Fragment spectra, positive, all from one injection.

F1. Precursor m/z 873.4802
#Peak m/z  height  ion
85.0282  3
91.0386  8  C3H7O3+
145.0533  3
163.0588  19
241.0643  6
255.2130  26  C19H27+
273.2245  19  C19H29O+
295.1011  5  C11H19O9+
305.1823  10
381.3071  9
381.3209  9
399.3057  6  C30H39+
399.3311  61
417.3362  100  C27H45O3+
435.2700  14  C32H35O+
437.2018  6  C19H33O11+
577.3745  5  C33H53O8+
579.3935  29  C33H55O8+
Interpretation: Tentatively CC1CCC2(OC1)OC1CC3C4CCC5CC(OC6OC(COC7OCC(O)C(O)C7O)C(O)C(O)C6OC6OC(CO)C(O)C(O)C6O)CCC5(C)C4CCC3(C)C1C2C or a related isomer (C44H72O17, [M+H]+). Likely class: Steroids and steroid derivatives. Estimated probability 0.51. Retention time: 461 s.
Ranked candidates for C44H72O17 [M+H]+: CC1CCC2(OC1)OC1CC3C4CCC5CC(OC6OC(COC7OCC(O)C(O)C7O)C(O)C(O)C6OC6OC(CO)C(O)C(O)C6O)CCC5(C)C4CCC3(C)C1C2C: 0.16; CC1CCC2(OC1)OC1CC3C4CCC5CC(OC6OC(COC7OCC(O)C(O)C7O)C(OC7OC(CO)C(O)C(O)C7O)C(O)C6O)CCC5(C)C4CCC3(C)C1C2C: 0.15; CC1CCC2(OC1)OC1CC3C4CCC5CC(OC6OC(CO)C(O)C(OC7OCC(O)C(O)C7O)C6OC6OC(CO)C(O)C(O)C6O)CCC5(C)C4CCC3(C)C1C2C: 0.10; CC1CCC2(OC1)OC1CC3C4CCC5CC(OC6OC(CO)C(OC7OCC(O)C(O)C7O)C(O)C6OC6OC(CO)C(O)C(O)C6O)CCC5(C)C4CCC3(C)C1C2C: 0.10; Capsicoside C2, CC1CCC2(OC1)OC1CC3C4CCC5CC(OC6OC(CO)C(OC7OC(CO)C(O)C(OC8OCC(O)C(O)C8O)C7O)C(O)C6O)CCC5(C)C4CCC3(C)C1C2C: 0.07; none of these: 0.42

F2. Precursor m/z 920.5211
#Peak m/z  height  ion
85.0280  2
91.0394  2
97.0279  3
127.0393  4
145.0509  9  C6H9O4+
163.0596  24  C6H11O5+
255.2135  3
273.2240  8  C19H29O+
289.0952  3
325.1147  22  C12H21O10+
381.3103  2
399.3219  32
417.3344  100  C27H45O3+
579.3851  28
741.4486  6  C39H65O13+
920.5189  16  C45H78NO18+ precursor
Interpretation: C45H78NO18+; most likely C45H74O18 as [M+NH4]+. No structure assigned. Likely class: Steroids and steroid derivatives. Estimated probability 1.00. Retention time: 464 s.
Ranked candidates for C45H74O18 [M+NH4]+: 25(S)-schidigera-saponin D3, CC1CCC2(OC1)OC1CC3C4CCC5CC(OC6OC(CO)C(O)C(OC7OC(CO)C(O)C(O)C7O)C6OC6OC(CO)C(O)C(O)C6O)CCC5(C)C4CCC3(C)C1C2C: 0.18; Yuccoside C, CC1CCC2(OC1)OC1CC3C4CCC5CC(OC6OC(CO)C(OC7OC(CO)C(O)C(O)C7OC7OC(CO)C(O)C(O)C7O)C(O)C6O)CCC5(C)C4CCC3(C)C1C2C: 0.14; CC1CCC2(OC1)OC1CC3C4CCC5CC(OC6OC(CO)C(O)C(O)C6OC6OC(CO)C(O)C(OC7OC(CO)C(O)C(O)C7O)C6O)CCC5(C)C4CCC3(C)C1C2C: 0.07; CC1CCC2(OC1)OC1CC3C4CCC5CC(OC6OC(COC7OC(CO)C(OC8OC(CO)C(O)C(O)C8O)C(O)C7O)C(O)C(O)C6O)CCC5(C)C4CCC3(C)C1C2C (in silico): 0.05; none of these: 0.56

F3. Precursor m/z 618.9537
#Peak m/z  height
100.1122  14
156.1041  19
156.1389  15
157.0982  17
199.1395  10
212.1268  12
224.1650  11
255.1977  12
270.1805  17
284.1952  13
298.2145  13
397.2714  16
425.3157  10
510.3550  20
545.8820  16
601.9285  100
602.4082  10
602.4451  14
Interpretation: Losses from the precursor: NH3 to 601.9285. Low-mass fragments fit 100.1122 C6H14N+. Formula: undetermined. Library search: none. Retention time: 466 s.

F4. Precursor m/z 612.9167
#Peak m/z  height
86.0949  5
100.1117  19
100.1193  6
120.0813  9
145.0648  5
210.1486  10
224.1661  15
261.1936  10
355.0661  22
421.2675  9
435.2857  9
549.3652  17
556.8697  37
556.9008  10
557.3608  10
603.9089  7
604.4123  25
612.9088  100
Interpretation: Low-mass fragments fit 120.0813 C8H10N+, 100.1117 C6H14N+. Possible markers: 120.0813 (phenylalanine immonium). Formula: undetermined. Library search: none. Retention time: 468 s.

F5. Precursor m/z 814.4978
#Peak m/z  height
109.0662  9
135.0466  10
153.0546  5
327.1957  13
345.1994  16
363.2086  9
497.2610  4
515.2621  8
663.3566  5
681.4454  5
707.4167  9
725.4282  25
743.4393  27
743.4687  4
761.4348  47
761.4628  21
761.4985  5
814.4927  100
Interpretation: Low-mass fragments fit 109.0662 C7H9O+. Formula: undetermined. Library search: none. Retention time: 469 s.

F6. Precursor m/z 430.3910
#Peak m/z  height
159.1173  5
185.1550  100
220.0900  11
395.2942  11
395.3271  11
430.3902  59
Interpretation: Formula candidates: C25H52NO4+ (score 0.43, explains 66%). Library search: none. Retention time: 472 s.

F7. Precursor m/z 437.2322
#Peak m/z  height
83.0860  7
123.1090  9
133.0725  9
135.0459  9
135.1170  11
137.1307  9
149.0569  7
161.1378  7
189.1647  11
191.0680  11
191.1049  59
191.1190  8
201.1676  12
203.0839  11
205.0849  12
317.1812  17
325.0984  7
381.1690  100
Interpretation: Losses from the precursor: C4H8 to 381.1690. Low-mass fragments fit 83.0860 C6H11+. Formula: undetermined. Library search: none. Retention time: 480 s.

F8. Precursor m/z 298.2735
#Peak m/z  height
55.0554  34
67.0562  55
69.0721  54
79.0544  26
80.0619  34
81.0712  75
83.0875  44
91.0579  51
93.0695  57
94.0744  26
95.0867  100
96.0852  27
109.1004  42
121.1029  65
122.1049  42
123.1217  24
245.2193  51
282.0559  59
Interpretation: Ion formula C18H36NO2+; adduct and structure open. Retention time: 482 s.

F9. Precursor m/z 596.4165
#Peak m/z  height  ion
61.0310  3
85.0295  12  C4H5O2+
91.0403  15  C3H7O3+
97.0292  9  C5H5O2+
125.0979  3
127.0410  6  C6H7O3+
145.0495  13  C6H9O4+
161.1333  4
163.0603  13  C6H11O5+
215.1767  6
217.1974  7  C16H25+
255.2103  42  C19H27+
273.2217  10  C19H29O+
285.2578  15  C21H33+
381.3164  13
399.3265  100  C27H43O2+
417.3358  34  C27H45O3+
579.4066  9
Interpretation: [M+NH4]+ of C33H54O8; probably Timosaponin a1, CC1CCC2(OC1)OC1CC3C4CCC5CC(OC6OC(CO)C(O)C(O)C6O)CCC5(C)C4CCC3(C)C1C2C or a near isomer. Estimated probability 0.77. Retention time: 484 s.
Ranked candidates for C33H54O8 [M+NH4]+: Timosaponin a1, CC1CCC2(OC1)OC1CC3C4CCC5CC(OC6OC(CO)C(O)C(O)C6O)CCC5(C)C4CCC3(C)C1C2C: 0.44; none of these: 0.56

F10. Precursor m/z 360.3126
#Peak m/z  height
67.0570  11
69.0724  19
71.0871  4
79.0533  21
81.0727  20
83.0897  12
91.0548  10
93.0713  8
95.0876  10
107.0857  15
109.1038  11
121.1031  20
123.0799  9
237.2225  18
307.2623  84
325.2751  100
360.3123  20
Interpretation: Losses from the precursor: H2O + NH3 to 325.2751. Formula candidates: C20H42NO4+ (score 0.56, explains 56%). Under C20H42NO4+: main product ions: 325.2751 C20H37O3+, 307.2623 C20H35O2+, 123.0799 C8H11O+, 107.0857 C8H11+, 93.0713 C7H9+, 91.0548 C7H7+, 79.0533 C6H7+, 71.0871 C5H11+. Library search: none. Retention time: 486 s.

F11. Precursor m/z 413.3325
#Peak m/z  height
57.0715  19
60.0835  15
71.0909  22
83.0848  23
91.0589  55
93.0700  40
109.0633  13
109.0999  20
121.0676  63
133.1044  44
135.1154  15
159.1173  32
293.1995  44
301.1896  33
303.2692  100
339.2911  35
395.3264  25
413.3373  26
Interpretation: Low-mass fragments fit 159.1173 C12H15+, 83.0848 C6H11+, 57.0715 C4H9+. Formula: undetermined. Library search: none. Retention time: 492 s.

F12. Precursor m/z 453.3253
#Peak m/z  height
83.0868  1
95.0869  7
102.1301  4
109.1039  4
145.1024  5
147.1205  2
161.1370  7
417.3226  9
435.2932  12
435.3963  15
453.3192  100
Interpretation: Low-mass fragments fit 145.1024 C11H13+, 95.0869 C7H11+, 83.0868 C6H11+. Formula: undetermined. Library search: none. Retention time: 493 s.

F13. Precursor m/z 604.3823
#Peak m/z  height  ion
87.0449  18  C4H7O2+
95.0876  7
121.0660  7  C8H9O+
123.1210  7
177.1269  91  C12H17O+
207.1052  93
219.1356  23
231.1328  3
263.1643  100  C16H23O3+
276.2299  35
330.1695  4  C19H24NO4+
351.2308  4  C24H31O2+
351.2522  48  C21H35O4+
475.2191  5
475.2434  20
531.2950  41  C30H43O8+ (loss of C4H11N)
551.3682  16
604.3821  61  C34H54NO8+ precursor
Interpretation: Best ion formula, uncertain: C34H54NO8+. Likely class: Benzene and substituted derivatives. Estimated probability 0.87. Retention time: 493 s.

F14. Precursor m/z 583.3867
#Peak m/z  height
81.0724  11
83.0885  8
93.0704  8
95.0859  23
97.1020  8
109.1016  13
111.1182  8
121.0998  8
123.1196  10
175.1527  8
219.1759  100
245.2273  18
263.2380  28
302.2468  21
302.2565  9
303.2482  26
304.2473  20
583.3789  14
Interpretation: Low-mass fragments fit 111.1182 C8H15+, 109.1016 C8H13+, 97.1020 C7H13+, 95.0859 C7H11+, 93.0704 C7H9+. Formula: undetermined. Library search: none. Retention time: 496 s.

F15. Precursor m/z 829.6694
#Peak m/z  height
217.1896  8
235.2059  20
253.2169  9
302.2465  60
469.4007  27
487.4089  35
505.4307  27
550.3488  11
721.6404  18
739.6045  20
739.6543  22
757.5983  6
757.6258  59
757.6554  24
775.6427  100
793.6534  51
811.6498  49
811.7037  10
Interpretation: Losses from the precursor: 2 H2O to 793.6534, 3 H2O to 775.6427. Formula: undetermined. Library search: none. Retention time: 501 s.

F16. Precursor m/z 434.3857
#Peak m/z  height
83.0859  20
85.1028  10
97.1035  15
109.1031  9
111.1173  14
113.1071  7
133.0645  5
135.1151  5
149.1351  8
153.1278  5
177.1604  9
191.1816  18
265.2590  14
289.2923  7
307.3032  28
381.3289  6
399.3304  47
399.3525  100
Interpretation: Low-mass fragments fit 113.1071 C6H13N2+, 111.1173 C8H15+, 85.1028 C6H13+, 83.0859 C6H11+. Formula: undetermined. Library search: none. Retention time: 502 s.

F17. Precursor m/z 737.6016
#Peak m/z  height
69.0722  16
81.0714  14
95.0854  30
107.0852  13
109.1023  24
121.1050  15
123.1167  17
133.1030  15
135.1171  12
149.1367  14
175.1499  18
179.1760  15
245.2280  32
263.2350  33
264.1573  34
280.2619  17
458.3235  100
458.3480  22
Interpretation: Low-mass fragments fit 109.1023 C8H13+, 81.0714 C6H9+. Formula: undetermined. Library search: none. Retention time: 502 s.

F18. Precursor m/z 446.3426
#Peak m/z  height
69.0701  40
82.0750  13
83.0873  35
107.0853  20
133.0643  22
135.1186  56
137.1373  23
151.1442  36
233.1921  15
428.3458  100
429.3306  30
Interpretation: Low-mass fragments fit 135.1186 C10H15+, 83.0873 C6H11+, 69.0701 C5H9+. Formula: undetermined. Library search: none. Retention time: 504 s.

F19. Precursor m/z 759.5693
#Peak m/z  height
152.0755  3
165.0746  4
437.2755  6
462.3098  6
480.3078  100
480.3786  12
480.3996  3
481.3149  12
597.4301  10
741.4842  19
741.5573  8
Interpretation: Formula candidates: C41H80N2O8P+ (score 0.17, explains 83%). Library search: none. Retention time: 504 s.

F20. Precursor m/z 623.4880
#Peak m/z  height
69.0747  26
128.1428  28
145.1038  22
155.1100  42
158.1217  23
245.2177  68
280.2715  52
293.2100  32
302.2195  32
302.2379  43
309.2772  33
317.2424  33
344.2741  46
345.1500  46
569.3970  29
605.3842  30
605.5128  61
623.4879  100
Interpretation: Low-mass fragments fit 128.1428 C8H18N+. Formula: undetermined. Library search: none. Retention time: 505 s.

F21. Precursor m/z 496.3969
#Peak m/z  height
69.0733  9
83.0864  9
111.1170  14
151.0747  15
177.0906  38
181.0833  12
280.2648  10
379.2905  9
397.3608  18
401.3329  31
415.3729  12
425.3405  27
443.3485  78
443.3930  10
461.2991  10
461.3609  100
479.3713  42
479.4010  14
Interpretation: Losses from the precursor: NH3 to 479.3713, H2O + NH3 to 461.3609. Low-mass fragments fit 111.1170 C8H15+, 83.0864 C6H11+. Formula: undetermined. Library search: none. Retention time: 506 s.

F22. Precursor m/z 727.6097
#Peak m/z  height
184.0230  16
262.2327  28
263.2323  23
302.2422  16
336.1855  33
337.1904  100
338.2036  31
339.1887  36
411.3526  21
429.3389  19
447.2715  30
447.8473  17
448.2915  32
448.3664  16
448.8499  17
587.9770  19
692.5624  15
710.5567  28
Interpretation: Formula: undetermined. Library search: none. Retention time: 506 s.

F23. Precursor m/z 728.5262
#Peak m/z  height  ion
113.0003  11  CH6O4P+
151.1088  10
169.0272  60  C4H10O5P+
263.2307  31
302.2409  11
337.1914  14  C19H30O3P+
337.2788  100
338.1956  28  C18H28NO5+
339.1885  36
431.2543  65  C22H40O6P+
449.1914  41
449.2125  13
449.3003  79
449.3559  40
675.4664  11
693.5745  11
710.5763  22
728.5350  48
Interpretation: Best ion formula, uncertain: C40H75NO8P+. Estimated probability 0.58. Retention time: 508 s.

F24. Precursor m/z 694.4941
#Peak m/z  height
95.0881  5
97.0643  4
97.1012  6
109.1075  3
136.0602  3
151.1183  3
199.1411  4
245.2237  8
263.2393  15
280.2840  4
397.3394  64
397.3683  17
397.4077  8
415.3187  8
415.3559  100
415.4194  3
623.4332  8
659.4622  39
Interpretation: Losses from the precursor: H2O + NH3 to 659.4622. Low-mass fragments fit 97.1012 C7H13+. Formula: undetermined. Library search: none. Retention time: 511 s.

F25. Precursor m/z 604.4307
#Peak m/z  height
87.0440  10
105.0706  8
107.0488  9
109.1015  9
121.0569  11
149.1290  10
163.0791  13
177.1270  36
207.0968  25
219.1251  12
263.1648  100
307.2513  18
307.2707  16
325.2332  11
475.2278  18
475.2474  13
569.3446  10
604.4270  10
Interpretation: Low-mass fragments fit 109.1015 C8H13+, 105.0706 C8H9+, 87.0440 C4H7O2+. Formula: undetermined. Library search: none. Retention time: 511 s.

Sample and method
Source given for the study: unidentified soil organisms
Acquired on: TripleTOF 5600
This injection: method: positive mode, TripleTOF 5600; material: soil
Title: Nitrogen deposition soil samples
Repository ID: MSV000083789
